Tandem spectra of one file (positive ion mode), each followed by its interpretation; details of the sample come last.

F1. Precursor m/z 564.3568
110.070 12
117.089 6
120.080 9
129.101 5
131.069 6 C6H11O3+
133.085 100 C6H13O3+ from *CCOCCOCCO
134.089 15
135.099 6
136.073 5
157.135 5
159.089 5
175.095 8 C8H15O4+
177.111 80 C8H17O4+ from *CCOCCOCCOCCO
178.114 18
187.104 5
188.073 5 C11H10NO2+
209.083 5
219.125 6
221.134 9 C17H17+
223.148 6 C17H19+
265.160 7 C19H21O+
283.060 5
283.169 5 C19H23O2+
309.189 8 C14H29O7+ from *CCOCCOCCOCCOCCOCCOCCO
503.303 5 C22H47O12+ from *OCCOCCOCCOCCOCCOCCOCCOCCOCCOCCOCCO
547.326 25 C24H51O13+ (NH3 lost)
548.337 13
564.357 5 C24H54NO13+ precursor
ID: [M+NH4]+ of C24H50O13, probably dodecaethylene glycol, OCCOCCOCCOCCOCCOCCOCCOCCOCCOCCOCCOCCO. Likely class: Organooxygen compounds. Eluted at 3.9 min.
Possible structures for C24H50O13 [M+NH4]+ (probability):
- dodecaethylene glycol, OCCOCCOCCOCCOCCOCCOCCOCCOCCOCCOCCOCCO 0.78
- none of these 0.22

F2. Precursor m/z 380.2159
101.070 12 C4H9N2O+
110.070 5 C5H8N3+
118.090 5
120.081 18 C8H10N+
126.089 4
129.105 7
142.122 18 C8H16NO+
143.118 4 C7H15N2O+
156.103 4 C8H14NO2+
166.086 7 C9H12NO2+
170.113 4
183.055 4 C11H7N2O+
187.143 100 C9H19N2O2+
188.145 8
197.121 5
215.137 13 C10H19N2O3+
221.127 7 C12H17N2O2+
222.130 5 C16H16N+
279.168 4 C15H23N2O3+
355.193 6
ID: Ion C19H30N3O5+, likely [M+H]+ of C19H29N3O5; structure open. This scan alone may not settle the call. Eluted at 3.9 min.
Possible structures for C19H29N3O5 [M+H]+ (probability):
- Thr-Leu-Phe, CC(C)CC(NC(=O)C(N)C(C)O)C(=O)NC(Cc1ccccc1)C(=O)O 0.07
- Thr-Phe-Leu, CC(C)CC(NC(=O)C(Cc1ccccc1)NC(=O)C(N)C(C)O)C(=O)O 0.04
- Thr-Phe-Ile, CCC(C)C(NC(=O)C(Cc1ccccc1)NC(=O)C(N)C(C)O)C(=O)O 0.03
- Thr-Ile-Phe, CCC(C)C(NC(=O)C(N)C(C)O)C(=O)NC(Cc1ccccc1)C(=O)O 0.03
- none of these 0.83

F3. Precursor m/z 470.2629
119.050 15 C8H7O+
120.081 23 C8H10N+
129.102 18 C6H13N2O+
136.073 15
137.061 18 C8H9O2+
143.123 13
147.043 92
166.086 16 C9H12NO2+
176.104 14
177.054 50 C10H9O3+
187.108 33 C8H15N2O3+
197.123 18
205.099 11
206.118 28 C12H16NO2+
214.096 15 C12H12N3O+
215.140 12 C10H19N2O3+
221.132 19 C17H17+
229.154 13 C11H21N2O3+
236.127 100
237.133 11
242.148 14 C11H20N3O3+
249.122 11 C13H17N2O3+
253.151 14
277.191 17 C16H25N2O2+
294.216 26 C16H28N3O2+
307.201 23 C17H27N2O3+
324.228 49 C17H30N3O3+
470.265 29 C26H36N3O5+ precursor
ID: Ion C26H36N3O5+, likely [M+H]+ of C26H35N3O5; structure open. This scan alone may not settle the call. Eluted at 3.9 min.

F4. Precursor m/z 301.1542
98.059 23 C5H8NO+
119.049 12 C8H7O+
120.081 22 C8H10N+
121.064 18 C8H9O+
123.048 14
124.070 16
129.065 12 C5H9N2O2+
138.089 13
140.071 100 C7H10NO2+
141.074 29
143.071 9 C7H11O3+
146.061 12 C9H8NO+
147.042 12 C9H7O2+
150.077 9
152.071 13 C8H10NO2+
157.074 12
166.092 12
166.122 9 C10H16NO+
169.133 9 C9H17N2O+
180.101 45 C10H14NO2+
181.033 13
185.097 15 C13H13O+
187.049 9 C10H7N2O2+
201.125 10
205.021 11
220.097 10 C12H14NO3+ (C5H7N lost)
225.058 9
227.117 10 C14H15N2O+ (C3H6O2 lost)
ID: Tentative composition C17H21N2O3+. This scan alone may not settle the call. Eluted at 4.0 min.

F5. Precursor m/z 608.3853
131.070 6 C6H11O3+
133.086 100 C6H13O3+ from *CCOCCOCCO
134.087 7
175.096 7 C8H15O4+
177.112 66 C8H17O4+ from *CCOCCOCCOCCO
178.117 11
187.111 5 C13H15O+
221.135 17
263.141 5 C19H19O+
265.167 5 C12H25O6+ from *CCOCCOCCOCCOCCOCCO
296.196 4
309.188 7
397.243 6
503.304 6 C22H47O12+ from *OCCOCCOCCOCCOCCOCCOCCOCCOCCOCCOCCO
547.333 5 C24H51O13+ from *OCCOCCOCCOCCOCCOCCOCCOCCOCCOCCOCCOCCO
591.358 23 C26H55O14+ (NH3 lost)
592.373 11
593.373 5
608.384 6 C26H58NO14+ precursor
ID: [M+NH4]+ of C26H54O14, probably HO-PEG13-OH, OCCOCCOCCOCCOCCOCCOCCOCCOCCOCCOCCOCCOCCO. Likely class: Organooxygen compounds. Eluted at 4.0 min.
Possible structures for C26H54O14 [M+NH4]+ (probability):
- HO-PEG13-OH, OCCOCCOCCOCCOCCOCCOCCOCCOCCOCCOCCOCCOCCO 0.81
- none of these 0.19

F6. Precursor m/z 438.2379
119.049 10 C8H7O+ from *C=Cc1ccc(O)cc1
147.044 100 C9H7O2+ coumaroyl acylium
148.048 9
203.116 7
204.101 75 C12H14NO2+ from *CCCNC(=O)C=Cc1ccc(O)cc1
205.105 11
218.117 5 C13H16NO2+ from *CCCCNC(=O)C=Cc1ccc(O)cc1
221.128 11 C12H17N2O2+ from *NCCCNC(=O)C=Cc1ccc(O)cc1
274.191 6 C16H24N3O+
275.175 21 C16H23N2O2+
276.177 5
292.202 43 C16H26N3O2+
293.205 7
438.240 9 C25H32N3O4+ precursor
ID: [M+H]+ of C25H31N3O4, probably Dicoumaroyl Spermidine, O=C(C=Cc1ccc(O)cc1)NCCCCNCCCNC(=O)C=Cc1ccc(O)cc1. Likely class: Benzene and substituted derivatives. Eluted at 4.1 min.
Possible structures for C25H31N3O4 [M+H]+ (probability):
- Dicoumaroyl Spermidine, O=C(C=Cc1ccc(O)cc1)NCCCCNCCCNC(=O)C=Cc1ccc(O)cc1 0.74
- O=C1CC(c2ccc(O)cc2)NCCCN(C(=O)C=Cc2ccc(O)cc2)CCCCN1 0.07
- none of these 0.19

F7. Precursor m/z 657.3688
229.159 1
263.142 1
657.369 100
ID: [M+Na]+ of C28H58O15, probably HO-PEG14-OH, OCCOCCOCCOCCOCCOCCOCCOCCOCCOCCOCCOCCOCCOCCO. Another ion of the same compound would help confirm this. Eluted at 4.2 min.

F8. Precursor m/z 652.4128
129.099 6
131.069 6 C6H11O3+
133.086 100 C6H13O3+
134.088 7
159.099 5
175.097 8 C8H15O4+
177.112 54 C8H17O4+
221.137 15 C10H21O5+
239.144 6 C17H19O+
265.165 5 C12H25O6+
309.191 5 C14H29O7+
353.220 4
635.385 18 C28H59O15+ (NH3 lost)
636.395 7
652.412 13 C28H62NO15+ precursor
ID: [M+NH4]+ of C28H58O15; best candidate, uncertain: HO-PEG14-OH, OCCOCCOCCOCCOCCOCCOCCOCCOCCOCCOCCOCCOCCOCCO. This scan alone may not settle the call. Eluted at 4.2 min.
Possible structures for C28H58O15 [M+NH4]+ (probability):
- HO-PEG14-OH, OCCOCCOCCOCCOCCOCCOCCOCCOCCOCCOCCOCCOCCOCCO 0.64
- none of these 0.36

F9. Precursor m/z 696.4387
131.070 8 C6H11O3+
133.086 100 C6H13O3+
134.089 7
175.096 9 C8H15O4+
177.112 42 C8H17O4+
178.117 4
221.138 11 C10H21O5+
265.163 8 C12H25O6+
309.190 6 C14H29O7+
679.411 16 C30H63O16+ (NH3 lost)
680.415 9
696.438 11 C30H66NO16+ precursor
ID: [M+NH4]+ of C30H62O16; best candidate, uncertain: HO-PEG15-OH, OCCOCCOCCOCCOCCOCCOCCOCCOCCOCCOCCOCCOCCOCCOCCO. Likely class: Organooxygen compounds. Eluted at 4.3 min.
Possible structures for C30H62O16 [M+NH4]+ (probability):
- HO-PEG15-OH, OCCOCCOCCOCCOCCOCCOCCOCCOCCOCCOCCOCCOCCOCCOCCO 0.70
- none of these 0.30

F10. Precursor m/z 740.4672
131.070 6 C6H11O3+
133.086 100 C6H13O3+
134.089 8
175.097 10 C8H15O4+
177.112 65 C8H17O4+
178.116 6
219.123 4 C10H19O5+
221.139 15 C10H21O5+
265.164 8 C12H25O6+
309.190 6 C14H29O7+
723.440 24 C32H67O17+ (NH3 lost)
724.443 9
740.467 18 C32H70NO17+ precursor
ID: [M+NH4]+ of C32H66O17; probably HO-PEG16-OH, OCCOCCOCCOCCOCCOCCOCCOCCOCCOCCOCCOCCOCCOCCOCCOCCO or a near isomer. Eluted at 4.4 min.
Possible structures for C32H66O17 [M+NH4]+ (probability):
- HO-PEG16-OH, OCCOCCOCCOCCOCCOCCOCCOCCOCCOCCOCCOCCOCCOCCOCCOCCO 0.40
- none of these 0.60

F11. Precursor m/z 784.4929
131.070 9 C6H11O3+
133.086 100 C6H13O3+
134.089 7
175.097 11 C8H15O4+
177.112 58 C8H17O4+
178.114 5
221.139 16 C10H21O5+
265.165 8 C12H25O6+
309.191 6 C14H29O7+
353.218 5 C16H33O8+
767.465 21 C34H71O18+ (NH3 lost)
768.468 9
784.490 27 C34H74NO18+ precursor
ID: [M+NH4]+ of C34H70O18; probably HO-PEG17-OH, OCCOCCOCCOCCOCCOCCOCCOCCOCCOCCOCCOCCOCCOCCOCCOCCOCCO or a near isomer. Likely class: Organooxygen compounds. Eluted at 4.5 min.
Possible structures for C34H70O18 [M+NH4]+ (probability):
- HO-PEG17-OH, OCCOCCOCCOCCOCCOCCOCCOCCOCCOCCOCCOCCOCCOCCOCCOCCOCCO 0.35
- none of these 0.65

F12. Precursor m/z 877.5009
133.086 2 C6H13O3+
134.089 1
177.112 2 C8H17O4+
856.520 1
873.544 1
874.554 1
877.502 100 C38H78NaO20+ precursor
ID: [M+Na]+ of C38H78O20; best candidate, uncertain: OCCOCCOCCOCCOCCOCCOCCOCCOCCOCCOCCOCCOCCOCCOCCOCCOCCOCCOCCO. Likely class: Organooxygen compounds. Another ion of the same compound would help confirm this. Eluted at 4.7 min.

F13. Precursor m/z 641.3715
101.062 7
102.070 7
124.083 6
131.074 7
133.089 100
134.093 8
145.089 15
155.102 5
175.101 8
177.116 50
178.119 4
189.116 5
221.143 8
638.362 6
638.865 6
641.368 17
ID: Tentative composition C35H54NaO9+. Another ion of the same compound would help confirm this. Some main peaks are unassigned, so the spectrum may be mixed. Eluted at 5.1 min.

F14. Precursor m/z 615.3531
102.066 10
124.080 8
131.070 5 C6H11O3+
133.085 100
134.088 18
144.076 41
146.093 6
155.096 6
156.100 5
159.096 4
166.089 21
175.094 5
177.111 60
178.114 7
188.100 14
199.124 5
221.137 22
222.141 4
243.123 6
283.166 5
419.227 5
468.302 9
525.274 4
567.295 5
595.340 5
611.326 5
613.314 4
ID: Tentative composition C33H52NaO9+. Another ion of the same compound would help confirm this. Eluted at 5.2 min.

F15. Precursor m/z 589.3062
299.140 8
333.184 9
343.166 8
346.194 17
347.199 5
348.208 32 C22H26N3O+
349.212 10
392.198 19
393.204 5
405.205 7
406.214 24
407.218 4
421.238 25
422.240 9
447.218 11
448.222 4
464.221 100
465.228 99 C28H33O6+
466.232 40
467.237 10
589.303 29 C33H41N4O6+ precursor
ID: Tentative composition C33H41N4O6+. This scan alone may not settle the call. Eluted at 6.1 min.
Possible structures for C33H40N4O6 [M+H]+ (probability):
- CCC1=C(C)C(C=c2[nH]c(=Cc3[nH]c(CC4NC(=O)C(C)=C4CC)c(C)c3CCC(=O)O)c(CCC(=O)O)c2C)=NC1=O 0.34
- none of these 0.66

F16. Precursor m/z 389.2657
105.071 18 C8H9+
119.085 19 C9H11+
131.085 26 C10H11+
133.101 23 C10H13+
135.116 21 C10H15+
143.084 19 C11H11+
145.100 34 C11H13+
147.115 22 C11H15+
157.101 29 C12H13+
159.115 33 C12H15+
183.115 25 C14H15+
185.130 21 C14H17+
197.131 22 C15H17+
199.146 32 C15H19+
209.134 21 C16H17+
211.146 25 C16H19+
223.146 22
227.142 44 C16H19O+
229.157 26 C16H21O+
241.156 23
243.171 19
261.181 19
311.198 19 C21H27O2+ (C3H10O2 lost)
335.233 56 C24H31O+ (3 H2O lost)
353.245 100 C24H33O2+ (2 H2O lost)
354.249 32
371.255 58 C24H35O3+ (H2O lost)
389.265 25 C24H37O4+ precursor
ID: [M+H-H2O]+ of C24H38O5; best candidate, uncertain: 7-Ketodeoxycholic acid, CC(CCC(=O)O)C1CCC2C3C(=O)CC4CC(O)CCC4(C)C3CC(O)C12C. Likely class: Steroids and steroid derivatives. Eluted at 6.2 min.
Possible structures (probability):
- 7-Ketodeoxycholic acid, CC(CCC(=O)O)C1CCC2C3C(=O)CC4CC(O)CCC4(C)C3CC(O)C12C as [M+H-H2O]+ 0.55
- CC(CCC(=O)O)C1CCC2C3=CCC4CC(O)CCC4(C)C3=CC(O)C21C as [M+H]+ 0.04
- none of these 0.41

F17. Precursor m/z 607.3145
115.075 16 C6H11O2+
133.088 8
148.076 36 C9H10NO+
149.078 5
166.087 100 C9H12NO2+
167.090 14
180.102 7 C10H14NO2+
273.160 21 C16H21N2O2+
274.163 4
291.171 28
292.174 6
303.171 6 C17H23N2O3+
357.144 5
482.229 7
ID: Ion C33H43N4O7+, likely [M+H]+ of C33H42N4O7; structure open. Likely class: Tetrapyrroles and derivatives. Eluted at 6.4 min.

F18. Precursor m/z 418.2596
93.070 17 C7H9+
95.084 37 C7H11+
105.067 22
109.100 65 C8H13+
119.084 27 C9H11+
122.027 20 C3H8NO2S+
123.115 11
127.073 11
132.013 19 C4H6NO2S+
133.100 38 C10H13+
135.113 31
137.132 53 C10H17+
155.105 54
161.131 100 C12H17+
162.135 17
173.123 17
179.143 52 C12H19O+
187.145 12
193.123 13
204.106 13 C9H18NO2S+
223.161 12
230.116 17
245.191 12 C14H29OS+
261.224 14 C15H33OS+
277.221 17 C15H33O2S+
279.228 38
280.231 14
294.142 11
ID: Tentative composition C21H40NO5S+. This scan alone may not settle the call. Eluted at 6.5 min.

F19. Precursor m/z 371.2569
119.086 22 C9H11+
133.100 25 C10H13+
143.085 26 C11H11+
145.100 42 C11H13+
147.117 25 C11H15+
155.083 21
157.099 34 C12H13+
159.116 37 C12H15+
169.100 33 C13H13+
171.116 20 C13H15+
175.109 22
183.116 33 C14H15+
185.132 20 C14H17+
197.132 60 C15H17+
199.148 32 C15H19+
209.131 25 C16H17+
211.147 50 C16H19+
223.148 25 C17H19+
225.162 25 C17H21+
227.141 39 C16H19O+
237.161 28 C18H21+
241.159 25 C17H21O+
311.200 21 C21H27O2+ (C3H8O lost)
317.224 28 C24H29+ (3 H2O lost)
335.235 61 C24H31O+ (2 H2O lost)
353.246 100 C24H33O2+ (H2O lost)
354.247 25
371.254 39 C24H35O3+ precursor
ID: Composition C24H35O3+; not identified further. This scan alone may not settle the call. Eluted at 6.5 min.
Possible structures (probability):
- 7-Ketodeoxycholic acid, CC(CCC(=O)O)C1CCC2C3C(=O)CC4CC(O)CCC4(C)C3CC(O)C12C as [M+H-2H2O]+ 0.13
- 3-Oxo-5beta-chola-7,9(11)-dien-24-oic Acid, CC(CCC(=O)O)C1CCC2C3=CCC4CC(=O)CCC4(C)C3=CCC21C as [M+H]+ 0.11
- 3,12-Diketocholanic acid, CC(CCC(=O)O)C1CCC2C3CCC4CC(=O)CCC4(C)C3CC(=O)C12C as [M+H-H2O]+ 0.08
- 3,7-Diketocholanic acid, CC(CCC(=O)O)C1CCC2C3C(=O)CC4CC(=O)CCC4(C)C3CCC12C as [M+H-H2O]+ 0.05
- none of these 0.63

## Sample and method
Organisms in the study include: Homo sapiens, Rattus norvegicus
MS platform: maXis
Preparation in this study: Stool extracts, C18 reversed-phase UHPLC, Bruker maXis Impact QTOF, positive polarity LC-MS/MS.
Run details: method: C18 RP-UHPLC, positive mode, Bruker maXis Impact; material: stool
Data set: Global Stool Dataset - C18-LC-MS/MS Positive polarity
Tags: Stool
